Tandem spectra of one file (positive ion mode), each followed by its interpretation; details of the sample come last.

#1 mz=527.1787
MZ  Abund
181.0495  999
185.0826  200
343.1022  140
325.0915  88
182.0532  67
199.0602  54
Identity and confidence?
[M+H]+ of C24H30O13; a weak lead is COc1cc(C(=O)OCC2OC(Oc3cc(OC)c(OC)c(OC)c3)C(O)C(O)C2O)cc(OC)c1O or something close to it. Eluted at 3.4 min.
Peak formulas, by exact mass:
- 181.0495 = C9H9O4+
- 199.0602 = C9H11O5+
- 325.0915 = C15H17O8+
- 343.1022 = C15H19O9+
Candidates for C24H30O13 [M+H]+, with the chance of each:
- COc1cc(C(=O)OCC2OC(Oc3cc(OC)c(OC)c(OC)c3)C(O)C(O)C2O)cc(OC)c1O (12%)
- COc1cc(OC)c(OC2OC(COC(=O)c3cc(OC)c(O)c(OC)c3)C(O)C(O)C2O)c(OC)c1 (in silico) (4%)
- not listed (84%)

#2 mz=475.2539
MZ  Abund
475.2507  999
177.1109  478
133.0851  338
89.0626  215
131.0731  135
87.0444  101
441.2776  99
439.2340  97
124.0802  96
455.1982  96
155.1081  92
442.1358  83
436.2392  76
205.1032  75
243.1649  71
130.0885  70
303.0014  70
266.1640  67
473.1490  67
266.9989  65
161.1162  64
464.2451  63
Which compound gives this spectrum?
Precursor loses 2 H2O to 439.2340. By mass alone: 87.0444 C4H7O2+. Eluted at 3.9 min.

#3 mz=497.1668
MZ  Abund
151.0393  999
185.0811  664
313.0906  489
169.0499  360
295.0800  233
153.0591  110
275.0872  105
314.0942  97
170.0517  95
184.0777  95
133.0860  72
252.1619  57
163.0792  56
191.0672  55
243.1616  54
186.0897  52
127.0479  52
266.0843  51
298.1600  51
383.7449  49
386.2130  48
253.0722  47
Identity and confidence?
[M+H]+ of C23H28O12; a weak lead is COc1cc(C(=O)OCC2OC(Oc3cc(OC)c(OC)c(OC)c3)C(O)C(O)C2O)ccc1O or something close to it. Class: Tannins. Eluted at 3.5 min.
Peak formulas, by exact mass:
- 133.0860 = C6H13O3+
- 151.0393 = C8H7O3+
- 169.0499 = C8H9O4+
- 185.0811 = C9H13O4+
- 253.0722 = C12H13O6+
- 295.0800 = C14H15O7+
- 313.0906 = C14H17O8+
Candidates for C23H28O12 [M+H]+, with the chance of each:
- COc1cc(C(=O)OCC2OC(Oc3cc(OC)c(OC)c(OC)c3)C(O)C(O)C2O)ccc1O (44%)
- not listed (56%)

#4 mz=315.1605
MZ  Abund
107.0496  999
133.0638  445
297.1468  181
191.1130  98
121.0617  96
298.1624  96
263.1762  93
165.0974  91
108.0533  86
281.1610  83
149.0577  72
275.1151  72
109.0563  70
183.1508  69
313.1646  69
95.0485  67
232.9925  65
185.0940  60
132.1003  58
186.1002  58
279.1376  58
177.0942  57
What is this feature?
Likely formula C19H22O4 ([M+H]+, ion C19H23O4+). Eluted at 3.4 min.
Peak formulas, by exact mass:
- 95.0485 = C6H7O+
- 107.0496 = C7H7O+
- 133.0638 = C9H9O+
- 279.1376 = C19H19O2+
- 297.1468 = C19H21O3+

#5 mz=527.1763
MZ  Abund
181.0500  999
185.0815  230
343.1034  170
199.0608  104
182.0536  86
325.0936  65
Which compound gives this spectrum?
[M+H]+ of C24H30O13; a weak lead is COc1cc(C(=O)OCC2OC(Oc3cc(OC)c(OC)c(OC)c3)C(O)C(O)C2O)cc(OC)c1O or something close to it. Class: Tannins. Eluted at 3.4 min.
Peak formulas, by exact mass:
- 181.0500 = C9H9O4+
- 185.0815 = C9H13O4+
- 199.0608 = C9H11O5+
- 325.0936 = C15H17O8+
- 343.1034 = C15H19O9+
Candidates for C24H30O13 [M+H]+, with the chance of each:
- COc1cc(C(=O)OCC2OC(Oc3cc(OC)c(OC)c(OC)c3)C(O)C(O)C2O)cc(OC)c1O (12%)
- COc1cc(OC)c(OC2OC(COC(=O)c3cc(OC)c(O)c(OC)c3)C(O)C(O)C2O)c(OC)c1 (in silico) (4%)
- not listed (84%)

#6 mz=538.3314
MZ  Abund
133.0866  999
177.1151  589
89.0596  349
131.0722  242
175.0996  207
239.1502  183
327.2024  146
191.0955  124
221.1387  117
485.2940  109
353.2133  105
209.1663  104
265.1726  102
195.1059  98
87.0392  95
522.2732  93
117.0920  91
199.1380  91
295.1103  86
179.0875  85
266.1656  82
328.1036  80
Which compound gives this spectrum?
By mass alone: 117.0920 C6H13O2+, 89.0596 C4H9O2+. Possible markers: 89.0596 (polyethylene glycol unit). Eluted at 3.7 min.

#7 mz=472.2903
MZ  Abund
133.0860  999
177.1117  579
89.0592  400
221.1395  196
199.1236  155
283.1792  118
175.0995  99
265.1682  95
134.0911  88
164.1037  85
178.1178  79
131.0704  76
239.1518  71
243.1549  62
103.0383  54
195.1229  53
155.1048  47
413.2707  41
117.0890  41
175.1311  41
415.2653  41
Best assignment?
By mass alone: 103.0383 C4H7O3+, 89.0592 C4H9O2+. Possible markers: 89.0592 (polyethylene glycol unit). Eluted at 3.5 min.

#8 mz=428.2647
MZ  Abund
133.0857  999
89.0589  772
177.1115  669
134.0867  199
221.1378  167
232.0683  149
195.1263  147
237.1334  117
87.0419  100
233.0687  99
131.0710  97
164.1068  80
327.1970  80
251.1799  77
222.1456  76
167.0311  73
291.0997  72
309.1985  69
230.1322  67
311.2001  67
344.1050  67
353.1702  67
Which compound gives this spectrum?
Tentative composition C22H38NO7+. A better scan would help confirm this. Eluted at 3.5 min.
Peak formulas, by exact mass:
- 89.0589 = C4H9O2+
- 131.0710 = C6H11O3+
- 133.0857 = C6H13O3+
- 164.1068 = C10H14NO+
- 177.1115 = C8H17O4+
- 195.1263 = C11H17NO2+•
- 221.1378 = C10H21O5+
- 237.1334 = C10H21O6+
- 251.1799 = C19H23+
- 311.2001 = C21H27O2+
- 327.1970 = C21H27O3+

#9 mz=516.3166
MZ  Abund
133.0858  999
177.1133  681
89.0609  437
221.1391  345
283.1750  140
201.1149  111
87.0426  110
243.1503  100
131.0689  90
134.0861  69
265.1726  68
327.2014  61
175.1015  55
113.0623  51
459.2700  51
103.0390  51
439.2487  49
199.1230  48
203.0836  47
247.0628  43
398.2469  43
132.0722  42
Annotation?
Tentative composition C26H46NO9+. A better scan would help confirm this. Eluted at 3.6 min.
Peak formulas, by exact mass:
- 103.0390 = C4H7O3+
- 131.0689 = C6H11O3+
- 133.0858 = C6H13O3+
- 177.1133 = C8H17O4+
- 201.1149 = C13H15NO+•
- 221.1391 = C10H21O5+
- 283.1750 = C12H27O7+
- 327.2014 = C14H31O8+

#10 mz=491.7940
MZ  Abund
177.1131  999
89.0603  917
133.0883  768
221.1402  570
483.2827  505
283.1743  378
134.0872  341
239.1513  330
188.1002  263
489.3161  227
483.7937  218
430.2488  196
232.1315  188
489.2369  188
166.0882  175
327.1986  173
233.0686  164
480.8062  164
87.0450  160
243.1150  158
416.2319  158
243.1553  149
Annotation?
By mass alone: 89.0603 C4H9O2+, 87.0450 C4H7O2+. Possible markers: 89.0603 (polyethylene glycol unit). Eluted at 3.6 min.

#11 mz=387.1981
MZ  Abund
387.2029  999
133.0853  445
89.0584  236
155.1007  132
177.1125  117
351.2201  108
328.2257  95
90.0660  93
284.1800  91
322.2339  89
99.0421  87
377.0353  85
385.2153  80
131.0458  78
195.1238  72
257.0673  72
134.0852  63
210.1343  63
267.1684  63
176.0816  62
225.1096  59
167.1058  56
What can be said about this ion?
Precursor loses HCl to 351.2201. By mass alone: 89.0584 C4H9O2+. Possible markers: 89.0584 (polyethylene glycol unit). Eluted at 3.7 min.

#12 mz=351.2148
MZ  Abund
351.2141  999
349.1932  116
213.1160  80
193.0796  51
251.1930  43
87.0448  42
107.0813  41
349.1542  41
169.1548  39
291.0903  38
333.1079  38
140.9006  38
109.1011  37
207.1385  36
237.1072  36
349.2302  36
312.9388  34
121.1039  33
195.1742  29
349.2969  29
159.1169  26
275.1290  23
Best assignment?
Composition C20H31O5+; not identified further. A better scan would help confirm this. Eluted at 3.8 min.

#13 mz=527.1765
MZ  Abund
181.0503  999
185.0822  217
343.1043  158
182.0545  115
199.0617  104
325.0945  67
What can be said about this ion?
[M+H]+ of C24H30O13; a weak lead is COc1cc(C(=O)OCC2OC(Oc3cc(OC)c(OC)c(OC)c3)C(O)C(O)C2O)cc(OC)c1O or something close to it. Class: Tannins. Eluted at 3.4 min.
Peak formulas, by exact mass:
- 181.0503 = C9H9O4+
- 343.1043 = C15H19O9+
Candidates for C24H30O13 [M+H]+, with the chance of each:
- COc1cc(C(=O)OCC2OC(Oc3cc(OC)c(OC)c(OC)c3)C(O)C(O)C2O)cc(OC)c1O (12%)
- COc1cc(OC)c(OC2OC(COC(=O)c3cc(OC)c(O)c(OC)c3)C(O)C(O)C2O)c(OC)c1 (in silico) (4%)
- not listed (84%)

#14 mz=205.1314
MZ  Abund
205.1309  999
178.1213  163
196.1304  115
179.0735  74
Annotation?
Tentative composition C10H18N2NaO+. A better scan would help confirm this. Eluted at 3.3 min.

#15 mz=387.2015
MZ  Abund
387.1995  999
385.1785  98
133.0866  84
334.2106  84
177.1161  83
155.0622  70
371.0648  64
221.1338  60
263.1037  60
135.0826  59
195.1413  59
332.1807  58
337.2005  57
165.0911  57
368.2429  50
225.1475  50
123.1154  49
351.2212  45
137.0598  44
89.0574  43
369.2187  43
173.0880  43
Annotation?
Precursor loses C6H10O5 to 225.1475. By mass alone: 133.0866 C6H13O3+. Possible markers: 133.0866 (polyethylene glycol unit). Eluted at 3.7 min.

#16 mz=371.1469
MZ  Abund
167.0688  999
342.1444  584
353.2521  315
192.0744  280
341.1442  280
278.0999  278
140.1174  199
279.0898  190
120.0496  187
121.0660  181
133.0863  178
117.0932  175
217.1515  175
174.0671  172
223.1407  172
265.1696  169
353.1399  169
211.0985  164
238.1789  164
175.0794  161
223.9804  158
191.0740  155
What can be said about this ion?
Composition C21H23O6+; not identified further. A better scan would help confirm this. Some main peaks are unassigned, so the spectrum may be mixed. Eluted at 3.5 min.

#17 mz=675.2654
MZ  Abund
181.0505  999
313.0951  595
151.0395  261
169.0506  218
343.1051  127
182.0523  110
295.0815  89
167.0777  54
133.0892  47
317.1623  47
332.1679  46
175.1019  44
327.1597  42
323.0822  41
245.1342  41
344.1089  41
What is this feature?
[M+H]+ of C34H42O14; a weak lead is COc1cc(CC(CO)C(CO)Cc2ccc(OC3OC(COC(=O)c4ccc(O)c(OC)c4)C(O)C(O)C3O)c(OC)c2)ccc1O or something close to it. Class: Lignan glycosides. A better scan would help confirm this. Eluted at 3.7 min.
Peak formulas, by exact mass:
- 151.0395 = C8H7O3+
- 169.0506 = C8H9O4+
- 181.0505 = C9H9O4+
- 295.0815 = C14H15O7+
- 323.0822 = C8H19O13+
- 327.1597 = C20H23O4+
Candidates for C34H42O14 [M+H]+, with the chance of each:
- COc1cc(CC(CO)C(CO)Cc2ccc(OC3OC(COC(=O)c4ccc(O)c(OC)c4)C(O)C(O)C3O)c(OC)c2)ccc1O (39%)
- not listed (61%)

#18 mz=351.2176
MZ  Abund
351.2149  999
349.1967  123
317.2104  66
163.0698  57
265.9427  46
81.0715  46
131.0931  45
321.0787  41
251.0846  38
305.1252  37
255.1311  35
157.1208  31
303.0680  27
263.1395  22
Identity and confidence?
Composition C20H31O5+; not identified further. A better scan would help confirm this. Eluted at 3.8 min.

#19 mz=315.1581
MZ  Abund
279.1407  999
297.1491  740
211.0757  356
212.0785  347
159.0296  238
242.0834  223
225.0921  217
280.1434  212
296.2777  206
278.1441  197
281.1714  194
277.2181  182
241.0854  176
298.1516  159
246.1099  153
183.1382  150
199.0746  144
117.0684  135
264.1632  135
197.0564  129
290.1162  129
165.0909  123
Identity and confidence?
Likely formula C19H22O4 ([M+H]+, ion C19H23O4+). Eluted at 3.6 min.

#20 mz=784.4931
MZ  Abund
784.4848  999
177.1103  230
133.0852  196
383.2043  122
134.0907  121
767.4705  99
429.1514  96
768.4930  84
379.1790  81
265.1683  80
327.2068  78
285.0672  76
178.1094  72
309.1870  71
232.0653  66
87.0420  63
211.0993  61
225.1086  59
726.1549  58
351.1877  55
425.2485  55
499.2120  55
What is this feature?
Tentative composition C34H74NO18+. A better scan would help confirm this. Eluted at 3.4 min.

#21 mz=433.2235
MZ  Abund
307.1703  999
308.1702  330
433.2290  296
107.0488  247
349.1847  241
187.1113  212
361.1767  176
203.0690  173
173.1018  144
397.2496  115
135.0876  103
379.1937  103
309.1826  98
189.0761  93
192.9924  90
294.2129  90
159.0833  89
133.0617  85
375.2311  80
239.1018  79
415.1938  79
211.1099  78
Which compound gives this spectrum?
Tentative composition C24H33O7+. A better scan would help confirm this. Eluted at 3.8 min.
Peak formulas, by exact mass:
- 107.0488 = C7H7O+
- 187.1113 = C13H15O+
- 189.0761 = C8H13O5+
- 203.0690 = C12H11O3+
- 307.1703 = C21H23O2+
- 309.1826 = C21H25O2+
- 361.1767 = C24H25O3+

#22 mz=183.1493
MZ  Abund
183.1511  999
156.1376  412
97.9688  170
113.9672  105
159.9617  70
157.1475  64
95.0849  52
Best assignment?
Precursor loses HCN to 156.1376. By mass alone: 95.0849 C7H11+. Eluted at 3.3 min.

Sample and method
Source: Homo sapiens
Mass spectrometer: maXis
Study design: Skin swabs from people with psoriasis and healthy volunteers were sampled at several body sites (leg, arm, back, hand) to map skin molecules. The design compares psoriasis with healthy skin and includes swab blanks, buffer blanks and QC mixes.
Preparation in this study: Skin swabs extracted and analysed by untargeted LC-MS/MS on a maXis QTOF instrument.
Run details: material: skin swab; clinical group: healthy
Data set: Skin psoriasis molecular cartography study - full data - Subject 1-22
